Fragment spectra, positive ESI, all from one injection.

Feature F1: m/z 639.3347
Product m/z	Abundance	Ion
168.064	6
180.101	100	C10H14NO2+
181.103	11
305.183	4
345.178	2
347.158	40
348.161	8
470.262	6	C26H36N3O5+
471.265	2
Call: Ion C34H47N4O8+, likely [M+H]+ of C34H46N4O8; structure open. Class: Tetrapyrroles and derivatives. Confidence 0.77. Retention 382 s.

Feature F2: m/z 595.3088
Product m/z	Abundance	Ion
102.061	16
124.071	23
133.076	26	C8H9N2+
137.055	6	C3H9N2O4+
144.068	8
146.082	11	C6H12NO3+
155.088	5
161.053	4	C3H10N2NaO4+
166.076	16
168.093	8
177.099	17
180.088	58	C6H14NO5+
181.093	7
221.124	7
240.095	4	C8H15N3NaO4+
301.133	10
303.152	12
304.150	4
305.165	10
344.147	6
345.157	66
346.161	17
430.240	8
470.233	100
471.236	30
481.230	5
593.295	8
595.307	57	precursor
Call: Tentative composition C30H44N4NaO7+. Another ion of the same compound would help confirm this. Confidence 0.57. Retention 399 s.

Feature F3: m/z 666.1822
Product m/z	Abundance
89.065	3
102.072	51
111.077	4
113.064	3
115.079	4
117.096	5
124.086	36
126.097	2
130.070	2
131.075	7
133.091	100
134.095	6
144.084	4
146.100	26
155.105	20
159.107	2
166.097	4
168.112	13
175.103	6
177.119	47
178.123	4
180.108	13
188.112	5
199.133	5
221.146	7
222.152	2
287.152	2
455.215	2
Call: No confident formula. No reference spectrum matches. Retention 374 s.

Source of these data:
Organism or sample type: Homo sapiens
Acquired on: maXis
Study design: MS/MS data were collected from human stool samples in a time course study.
Sample: material: stool; method: maXis instrument, MS/MS
Title: Human Stool Study from Human Stool
Keywords: Human, Time Course, Stool
MassIVE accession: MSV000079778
